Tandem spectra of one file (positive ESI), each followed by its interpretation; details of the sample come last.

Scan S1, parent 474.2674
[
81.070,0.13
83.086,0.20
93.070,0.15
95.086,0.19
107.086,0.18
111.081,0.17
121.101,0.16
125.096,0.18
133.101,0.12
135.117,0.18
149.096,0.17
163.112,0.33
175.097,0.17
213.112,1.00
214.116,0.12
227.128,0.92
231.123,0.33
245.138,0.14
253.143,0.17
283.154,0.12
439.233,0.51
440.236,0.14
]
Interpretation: Fragments with one fitting formula: 135.117 C10H15+, 133.101 C10H13+, 121.101 C9H13+, 107.086 C8H11+, 95.086 C7H11+, 93.070 C7H9+, 83.086 C6H11+, 81.070 C6H9+. Candidate ion formulas, none certain: C23H40NO9+, score 0.09. Eluted at 3.2 min.

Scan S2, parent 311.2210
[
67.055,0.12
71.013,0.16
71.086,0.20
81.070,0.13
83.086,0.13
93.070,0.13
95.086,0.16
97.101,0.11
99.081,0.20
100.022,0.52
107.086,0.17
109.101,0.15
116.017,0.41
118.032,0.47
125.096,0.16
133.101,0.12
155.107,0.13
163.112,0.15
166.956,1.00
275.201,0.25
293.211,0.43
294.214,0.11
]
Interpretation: Ion formula probably C18H31O4+. Eluted at 3.2 min.
Fragment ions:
- 67.055 C5H7+
- 71.013 C3H3O2+
- 71.086 C5H11+
- 81.070 C6H9+
- 83.086 C6H11+
- 93.070 C7H9+
- 95.086 C7H11+
- 97.101 C7H13+
- 99.081 C6H11O+
- 107.086 C8H11+
- 109.101 C8H13+
- 125.096 C8H13O+
- 133.101 C10H13+
- 155.107 C9H15O2+
- 163.112 C11H15O+
- 275.201 C18H27O2+
- 293.211 C18H29O3+

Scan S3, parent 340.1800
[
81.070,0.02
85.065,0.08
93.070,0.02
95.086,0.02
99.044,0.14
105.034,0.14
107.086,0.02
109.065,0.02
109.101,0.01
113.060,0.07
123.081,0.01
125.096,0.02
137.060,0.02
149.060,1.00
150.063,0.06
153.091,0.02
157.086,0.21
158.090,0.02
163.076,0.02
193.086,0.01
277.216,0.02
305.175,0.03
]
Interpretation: Fragments with one fitting formula: 85.065 C5H9O+. Eluted at 3.2 min.

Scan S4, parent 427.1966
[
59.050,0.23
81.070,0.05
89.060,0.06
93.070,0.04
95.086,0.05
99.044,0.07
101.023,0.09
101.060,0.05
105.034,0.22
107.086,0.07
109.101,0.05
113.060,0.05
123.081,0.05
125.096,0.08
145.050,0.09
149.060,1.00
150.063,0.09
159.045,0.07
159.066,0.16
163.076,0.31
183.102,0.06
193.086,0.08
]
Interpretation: Candidate ion formulas, none certain: C21H31O9+, score 0.77. Top candidate: [M+H]+ of C21H30O9. Assuming C21H31O9+: assigned ions: 193.086 C11H13O3+, 183.102 C10H15O3+, 163.076 C10H11O2+, 159.066 C7H11O4+, 159.045 C10H7O2+, 149.060 C9H9O2+, 145.050 C6H9O4+, 125.096 C8H13O+, 123.081 C8H11O+, 113.060 C6H9O2+, 109.101 C8H13+, 107.086 C8H11+, 105.034 C7H5O+, 101.060 C5H9O2+, 101.023 C4H5O3+, 99.044 C5H7O2+, 95.086 C7H11+, 93.070 C7H9+, 89.060 C4H9O2+, 81.070 C6H9+, 59.050 C3H7O+. Eluted at 3.2 min.

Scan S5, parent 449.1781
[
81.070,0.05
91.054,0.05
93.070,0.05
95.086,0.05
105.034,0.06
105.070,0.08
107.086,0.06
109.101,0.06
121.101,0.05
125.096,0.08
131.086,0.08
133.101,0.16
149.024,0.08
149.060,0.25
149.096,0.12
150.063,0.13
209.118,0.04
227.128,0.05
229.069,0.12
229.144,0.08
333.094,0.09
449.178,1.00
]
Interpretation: Ion formula probably C21H30NaO9+. Eluted at 3.3 min.
Fragment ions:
- 81.070 C6H9+
- 91.054 C7H7+
- 93.070 C7H9+
- 95.086 C7H11+
- 105.034 C7H5O+
- 105.070 C8H9+
- 107.086 C8H11+
- 109.101 C8H13+
- 121.101 C9H13+
- 125.096 C8H13O+
- 131.086 C10H11+
- 133.101 C10H13+
- 149.024 C8H5O3+
- 149.060 C9H9O2+
- 149.096 C10H13O+
- 209.118 C12H17O3+
- 227.128 C12H19O4+
- 229.069 C8H14NaO6+
- 229.144 C12H21O4+
- 333.094 C15H18NaO7+
- 449.178 C21H30NaO9+ (precursor)

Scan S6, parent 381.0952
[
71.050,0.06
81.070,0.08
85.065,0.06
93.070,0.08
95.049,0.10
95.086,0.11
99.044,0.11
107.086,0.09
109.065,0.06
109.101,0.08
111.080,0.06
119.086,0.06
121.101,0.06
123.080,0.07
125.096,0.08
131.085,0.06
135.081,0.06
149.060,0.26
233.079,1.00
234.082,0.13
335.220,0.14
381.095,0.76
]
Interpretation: Ion formula probably C19H18NaO7+. A better scan would help confirm this. Eluted at 3.3 min.
Fragment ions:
- 71.050 C4H7O+
- 81.070 C6H9+
- 85.065 C5H9O+
- 93.070 C7H9+
- 95.049 C6H7O+
- 95.086 C7H11+
- 99.044 C5H7O2+
- 107.086 C8H11+
- 109.065 C7H9O+
- 109.101 C8H13+
- 111.080 C7H11O+
- 119.086 C9H11+
- 121.101 C9H13+
- 123.080 C8H11O+
- 125.096 C8H13O+
- 131.085 C10H11+
- 135.081 C9H11O+
- 149.060 C9H9O2+
- 233.079 C11H14NaO4+
- 381.095 C19H18NaO7+ (precursor)

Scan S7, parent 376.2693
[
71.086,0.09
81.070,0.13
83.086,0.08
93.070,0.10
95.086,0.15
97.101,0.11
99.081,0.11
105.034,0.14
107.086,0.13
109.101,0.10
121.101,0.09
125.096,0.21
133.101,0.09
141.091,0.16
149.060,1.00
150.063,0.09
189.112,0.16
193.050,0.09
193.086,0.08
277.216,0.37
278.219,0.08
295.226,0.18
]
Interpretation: C19H38NO6+; most likely C19H34O6 as [M+NH4]+. No structure assigned. Eluted at 3.3 min.
Fragment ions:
- 71.086 C5H11+
- 81.070 C6H9+
- 83.086 C6H11+
- 93.070 C7H9+
- 95.086 C7H11+
- 97.101 C7H13+
- 99.081 C6H11O+
- 105.034 C7H5O+
- 107.086 C8H11+
- 109.101 C8H13+
- 121.101 C9H13+
- 125.096 C8H13O+
- 133.101 C10H13+
- 141.091 C8H13O2+
- 149.060 C9H9O2+
- 189.112 C9H17O4+
- 193.086 C11H13O3+
- 277.216 C18H29O2+
- 295.226 C18H31O3+

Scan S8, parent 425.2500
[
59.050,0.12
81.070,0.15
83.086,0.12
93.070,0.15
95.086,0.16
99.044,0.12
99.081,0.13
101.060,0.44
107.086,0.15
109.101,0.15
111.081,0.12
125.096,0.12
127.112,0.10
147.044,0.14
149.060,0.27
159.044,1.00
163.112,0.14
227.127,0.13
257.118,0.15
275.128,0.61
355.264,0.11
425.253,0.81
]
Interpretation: Ion formula probably C21H38NaO7+. A better scan would help confirm this. Eluted at 3.3 min.
Fragment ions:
- 59.050 C3H7O+
- 81.070 C6H9+
- 83.086 C6H11+
- 93.070 C7H9+
- 95.086 C7H11+
- 99.044 C5H7O2+
- 99.081 C6H11O+
- 101.060 C5H9O2+
- 107.086 C8H11+
- 109.101 C8H13+
- 111.081 C7H11O+
- 125.096 C8H13O+
- 127.112 C8H15O+
- 147.044 C9H7O2+
- 149.060 C9H9O2+
- 159.044 C10H7O2+
- 163.112 C11H15O+
- 227.127 C12H19O4+
- 425.253 C21H38NaO7+ (precursor)

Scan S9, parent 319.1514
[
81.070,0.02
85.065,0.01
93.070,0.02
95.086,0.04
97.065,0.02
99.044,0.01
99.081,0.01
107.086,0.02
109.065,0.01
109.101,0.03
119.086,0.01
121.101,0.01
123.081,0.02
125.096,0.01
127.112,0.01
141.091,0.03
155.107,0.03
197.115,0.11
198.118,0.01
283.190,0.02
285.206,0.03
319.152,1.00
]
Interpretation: C16H24NaO5+; most likely C16H24O5 as [M+Na]+. No structure assigned. A better scan would help confirm this. Eluted at 3.3 min.
Fragment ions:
- 81.070 C6H9+
- 85.065 C5H9O+
- 93.070 C7H9+
- 95.086 C7H11+
- 97.065 C6H9O+
- 99.044 C5H7O2+
- 99.081 C6H11O+
- 107.086 C8H11+
- 109.065 C7H9O+
- 109.101 C8H13+
- 119.086 C9H11+
- 121.101 C9H13+
- 123.081 C8H11O+
- 125.096 C8H13O+
- 127.112 C8H15O+
- 141.091 C8H13O2+
- 155.107 C9H15O2+
- 197.115 C9H18NaO3+
- 319.152 C16H24NaO5+ (precursor)

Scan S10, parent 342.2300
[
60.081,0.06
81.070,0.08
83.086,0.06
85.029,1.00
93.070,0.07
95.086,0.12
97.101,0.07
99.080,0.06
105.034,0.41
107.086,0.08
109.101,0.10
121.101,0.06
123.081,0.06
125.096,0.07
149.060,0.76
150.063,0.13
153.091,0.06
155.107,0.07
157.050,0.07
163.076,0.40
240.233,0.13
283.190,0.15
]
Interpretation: Ion formula probably C18H32NO5+. A better scan would help confirm this. Eluted at 3.3 min.
Fragment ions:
- 60.081 C3H10N+
- 81.070 C6H9+
- 83.086 C6H11+
- 85.029 C4H5O2+
- 93.070 C7H9+
- 95.086 C7H11+
- 97.101 C7H13+
- 99.080 C6H11O+
- 105.034 C7H5O+
- 107.086 C8H11+
- 109.101 C8H13+
- 121.101 C9H13+
- 123.081 C8H11O+
- 125.096 C8H13O+
- 149.060 C9H9O2+
- 153.091 C9H13O2+
- 155.107 C9H15O2+
- 157.050 C7H9O4+
- 163.076 C10H11O2+
- 240.233 C15H30NO+
- 283.190 C16H27O4+

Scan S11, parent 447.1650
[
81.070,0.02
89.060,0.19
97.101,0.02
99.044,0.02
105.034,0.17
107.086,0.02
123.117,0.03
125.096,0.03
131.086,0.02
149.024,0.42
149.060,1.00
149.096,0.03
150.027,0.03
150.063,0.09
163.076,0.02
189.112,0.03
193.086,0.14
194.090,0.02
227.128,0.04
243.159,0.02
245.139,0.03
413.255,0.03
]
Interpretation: Ion formula probably C23H27O9+. Eluted at 3.3 min.
Fragment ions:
- 89.060 C4H9O2+
- 105.034 C7H5O+
- 149.024 C8H5O3+
- 149.060 C9H9O2+
- 193.086 C11H13O3+
- 227.128 C12H19O4+

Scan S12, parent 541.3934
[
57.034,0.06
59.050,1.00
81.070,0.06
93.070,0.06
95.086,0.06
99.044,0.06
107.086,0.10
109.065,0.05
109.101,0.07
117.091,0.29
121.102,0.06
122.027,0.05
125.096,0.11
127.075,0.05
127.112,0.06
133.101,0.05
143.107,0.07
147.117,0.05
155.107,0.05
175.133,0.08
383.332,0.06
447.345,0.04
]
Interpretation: [M+H]+ of C27H56O10, probably PPG (9), CC(O)COC(C)COC(C)COC(C)COC(C)COC(C)COC(C)COC(C)COC(C)CO. A better scan would help confirm this. Eluted at 3.3 min.
Structure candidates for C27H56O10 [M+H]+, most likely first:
- PPG (9), CC(O)COC(C)COC(C)COC(C)COC(C)COC(C)COC(C)COC(C)COC(C)CO 0.79
- something else 0.21
Fragment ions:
- 57.034 C3H5O+
- 59.050 C3H7O+
- 81.070 C6H9+
- 93.070 C7H9+
- 95.086 C7H11+
- 99.044 C5H7O2+
- 107.086 C8H11+
- 109.065 C7H9O+
- 109.101 C8H13+
- 117.091 C6H13O2+
- 121.102 C9H13+
- 125.096 C8H13O+
- 127.075 C7H11O2+
- 127.112 C8H15O+
- 133.101 C10H13+
- 143.107 C8H15O2+
- 147.117 C11H15+
- 155.107 C9H15O2+
- 175.133 C9H19O3+

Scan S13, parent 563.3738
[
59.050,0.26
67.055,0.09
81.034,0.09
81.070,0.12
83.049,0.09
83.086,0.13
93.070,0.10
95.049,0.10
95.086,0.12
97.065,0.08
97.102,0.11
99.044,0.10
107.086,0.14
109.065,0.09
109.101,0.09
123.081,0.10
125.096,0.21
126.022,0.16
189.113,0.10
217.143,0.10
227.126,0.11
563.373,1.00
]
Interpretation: [M+Na]+ of C27H56O10; best candidate, uncertain: PPG (9), CC(O)COC(C)COC(C)COC(C)COC(C)COC(C)COC(C)COC(C)COC(C)CO. Another ion of the same compound would help confirm this. Eluted at 3.3 min.
Fragment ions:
- 59.050 C3H7O+
- 67.055 C5H7+
- 81.034 C5H5O+
- 81.070 C6H9+
- 83.049 C5H7O+
- 83.086 C6H11+
- 93.070 C7H9+
- 95.049 C6H7O+
- 95.086 C7H11+
- 97.065 C6H9O+
- 97.102 C7H13+
- 99.044 C5H7O2+
- 107.086 C8H11+
- 109.065 C7H9O+
- 109.101 C8H13+
- 123.081 C8H11O+
- 125.096 C8H13O+
- 189.113 C9H17O4+
- 217.143 C11H21O4+
- 227.126 C10H20NaO4+
- 563.373 C27H56NaO10+ (precursor)

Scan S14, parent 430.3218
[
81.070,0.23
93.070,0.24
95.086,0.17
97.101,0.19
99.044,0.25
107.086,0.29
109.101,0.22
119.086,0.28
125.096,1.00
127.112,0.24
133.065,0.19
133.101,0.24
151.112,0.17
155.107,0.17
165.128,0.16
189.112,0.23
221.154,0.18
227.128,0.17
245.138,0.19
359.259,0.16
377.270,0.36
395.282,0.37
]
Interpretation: Fragments with one fitting formula: 133.101 C10H13+, 119.086 C9H11+, 109.101 C8H13+, 107.086 C8H11+, 97.101 C7H13+, 95.086 C7H11+, 93.070 C7H9+, 81.070 C6H9+. Eluted at 3.3 min.

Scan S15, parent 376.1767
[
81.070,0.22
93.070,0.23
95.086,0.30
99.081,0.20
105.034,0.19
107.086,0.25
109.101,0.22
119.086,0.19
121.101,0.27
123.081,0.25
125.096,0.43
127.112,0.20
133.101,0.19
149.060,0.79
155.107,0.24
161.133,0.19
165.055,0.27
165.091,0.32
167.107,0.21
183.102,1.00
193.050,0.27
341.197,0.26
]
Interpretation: Ion formula probably C20H26NO6+. A better scan would help confirm this. Eluted at 3.3 min.
Fragment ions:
- 81.070 C6H9+
- 93.070 C7H9+
- 95.086 C7H11+
- 99.081 C6H11O+
- 105.034 C7H5O+
- 107.086 C8H11+
- 109.101 C8H13+
- 119.086 C9H11+
- 121.101 C9H13+
- 123.081 C8H11O+
- 125.096 C8H13O+
- 127.112 C8H15O+
- 133.101 C10H13+
- 149.060 C9H9O2+
- 155.107 C9H15O2+
- 161.133 C12H17+
- 165.055 C9H9O3+
- 165.091 C10H13O2+
- 167.107 C10H15O2+
- 183.102 C10H15O3+
- 193.050 C10H9O4+

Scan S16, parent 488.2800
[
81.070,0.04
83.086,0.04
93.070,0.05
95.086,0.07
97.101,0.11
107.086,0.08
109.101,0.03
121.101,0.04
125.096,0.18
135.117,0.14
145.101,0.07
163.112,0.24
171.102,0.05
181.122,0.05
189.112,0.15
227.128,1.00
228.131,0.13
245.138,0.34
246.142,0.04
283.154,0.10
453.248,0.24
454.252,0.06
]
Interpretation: Fragments with one fitting formula: 145.101 C11H13+, 135.117 C10H15+, 107.086 C8H11+, 97.101 C7H13+, 95.086 C7H11+. Eluted at 3.3 min.

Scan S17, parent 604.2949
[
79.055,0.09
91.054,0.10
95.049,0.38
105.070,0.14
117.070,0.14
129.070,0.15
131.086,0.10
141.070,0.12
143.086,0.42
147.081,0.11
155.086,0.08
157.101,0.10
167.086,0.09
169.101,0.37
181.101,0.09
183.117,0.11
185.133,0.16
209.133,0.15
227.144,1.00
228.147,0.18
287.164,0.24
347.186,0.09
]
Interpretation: C28H46NO13+; most likely C28H42O13 as [M+NH4]+. No structure assigned. A better scan would help confirm this. Eluted at 3.3 min.
Fragment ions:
- 79.055 C6H7+
- 91.054 C7H7+
- 95.049 C6H7O+
- 105.070 C8H9+
- 117.070 C9H9+
- 129.070 C10H9+
- 131.086 C10H11+
- 141.070 C11H9+
- 143.086 C11H11+
- 147.081 C10H11O+
- 155.086 C12H11+
- 157.101 C12H13+
- 167.086 C13H11+
- 169.101 C13H13+
- 181.101 C14H13+
- 183.117 C14H15+
- 185.133 C14H17+
- 209.133 C16H17+
- 227.144 C16H19O+
- 287.164 C18H23O3+
- 347.186 C20H27O5+

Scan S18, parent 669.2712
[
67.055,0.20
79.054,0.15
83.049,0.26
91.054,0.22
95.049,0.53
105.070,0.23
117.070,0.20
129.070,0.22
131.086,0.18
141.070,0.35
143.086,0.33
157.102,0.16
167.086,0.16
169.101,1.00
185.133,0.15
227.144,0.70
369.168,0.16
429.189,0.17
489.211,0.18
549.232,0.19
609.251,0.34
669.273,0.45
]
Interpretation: C30H46NaO15+; most likely C30H46O15 as [M+Na]+. No structure assigned. Another ion of the same compound would help confirm this. Eluted at 3.3 min.
Fragment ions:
- 67.055 C5H7+
- 79.054 C6H7+
- 83.049 C5H7O+
- 91.054 C7H7+
- 95.049 C6H7O+
- 105.070 C8H9+
- 117.070 C9H9+
- 129.070 C10H9+
- 131.086 C10H11+
- 141.070 C11H9+
- 143.086 C11H11+
- 157.102 C12H13+
- 167.086 C13H11+
- 169.101 C13H13+
- 185.133 C14H17+
- 227.144 C16H19O+
- 369.168 C20H26NaO5+
- 429.189 C22H30NaO7+
- 489.211 C24H34NaO9+
- 609.251 C28H42NaO13+
- 669.273 C30H46NaO15+ (precursor)

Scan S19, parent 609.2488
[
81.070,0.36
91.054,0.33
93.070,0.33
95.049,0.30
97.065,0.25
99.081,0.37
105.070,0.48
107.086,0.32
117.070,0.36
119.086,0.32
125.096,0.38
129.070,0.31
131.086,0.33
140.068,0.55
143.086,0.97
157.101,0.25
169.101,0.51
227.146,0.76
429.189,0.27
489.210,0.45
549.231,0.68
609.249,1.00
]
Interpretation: C28H42NaO13+; most likely C28H42O13 as [M+Na]+. No structure assigned. Eluted at 3.4 min.
Fragment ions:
- 81.070 C6H9+
- 91.054 C7H7+
- 93.070 C7H9+
- 95.049 C6H7O+
- 97.065 C6H9O+
- 99.081 C6H11O+
- 105.070 C8H9+
- 107.086 C8H11+
- 117.070 C9H9+
- 119.086 C9H11+
- 125.096 C8H13O+
- 129.070 C10H9+
- 131.086 C10H11+
- 143.086 C11H11+
- 157.101 C12H13+
- 169.101 C13H13+
- 429.189 C22H30NaO7+
- 489.210 C24H34NaO9+
- 549.231 C26H38NaO11+
- 609.249 C28H42NaO13+ (precursor)

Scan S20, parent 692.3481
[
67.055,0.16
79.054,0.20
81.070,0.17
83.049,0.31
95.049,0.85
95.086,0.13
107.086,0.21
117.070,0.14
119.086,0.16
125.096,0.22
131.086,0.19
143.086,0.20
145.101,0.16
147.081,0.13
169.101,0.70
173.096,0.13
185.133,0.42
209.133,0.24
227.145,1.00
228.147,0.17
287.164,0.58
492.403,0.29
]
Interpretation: Fragments with one fitting formula: 169.101 C13H13+, 145.101 C11H13+, 143.086 C11H11+, 131.086 C10H11+, 119.086 C9H11+, 117.070 C9H9+, 107.086 C8H11+, 95.086 C7H11+, 83.049 C5H7O+, 81.070 C6H9+, 79.054 C6H7+, 67.055 C5H7+. Eluted at 3.4 min.

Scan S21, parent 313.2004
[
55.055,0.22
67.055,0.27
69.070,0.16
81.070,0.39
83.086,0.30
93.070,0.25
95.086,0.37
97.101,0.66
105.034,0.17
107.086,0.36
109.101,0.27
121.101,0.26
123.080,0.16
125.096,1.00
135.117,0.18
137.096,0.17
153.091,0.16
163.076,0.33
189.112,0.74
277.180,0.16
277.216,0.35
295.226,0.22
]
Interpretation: Ion formula probably C17H29O5+. Eluted at 3.4 min.
Fragment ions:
- 55.055 C4H7+
- 67.055 C5H7+
- 69.070 C5H9+
- 81.070 C6H9+
- 83.086 C6H11+
- 93.070 C7H9+
- 95.086 C7H11+
- 97.101 C7H13+
- 105.034 C7H5O+
- 107.086 C8H11+
- 109.101 C8H13+
- 121.101 C9H13+
- 123.080 C8H11O+
- 125.096 C8H13O+
- 135.117 C10H15+
- 137.096 C9H13O+
- 153.091 C9H13O2+
- 163.076 C10H11O2+
- 189.112 C9H17O4+
- 277.180 C17H25O3+

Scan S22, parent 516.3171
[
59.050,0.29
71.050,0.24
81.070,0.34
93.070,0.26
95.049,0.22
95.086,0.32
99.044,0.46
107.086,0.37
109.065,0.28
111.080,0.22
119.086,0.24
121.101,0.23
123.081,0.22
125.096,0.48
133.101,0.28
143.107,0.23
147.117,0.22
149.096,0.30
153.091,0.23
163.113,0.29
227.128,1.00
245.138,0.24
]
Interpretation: Ion formula probably C26H46NO9+. Eluted at 3.4 min.
Structure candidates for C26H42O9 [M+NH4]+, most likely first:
- Pseudomonic acid D, CC(=CC(=O)OCCCCC=CCCC(=O)O)CC1OCC(CC2OC2C(C)C(C)O)C(O)C1O 0.43
- something else 0.57
Fragment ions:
- 59.050 C3H7O+
- 71.050 C4H7O+
- 81.070 C6H9+
- 93.070 C7H9+
- 95.049 C6H7O+
- 95.086 C7H11+
- 99.044 C5H7O2+
- 107.086 C8H11+
- 109.065 C7H9O+
- 111.080 C7H11O+
- 119.086 C9H11+
- 121.101 C9H13+
- 123.081 C8H11O+
- 125.096 C8H13O+
- 133.101 C10H13+
- 143.107 C8H15O2+
- 147.117 C11H15+
- 149.096 C10H13O+
- 153.091 C9H13O2+
- 163.113 C11H15O+
- 227.128 C12H19O4+
- 245.138 C12H21O5+

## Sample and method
Sample origin: Homo sapiens
Mass spectrometer: Q Exactive
Extract: ethanol-water (9:1)
Time: day 3
Material: feces
Method: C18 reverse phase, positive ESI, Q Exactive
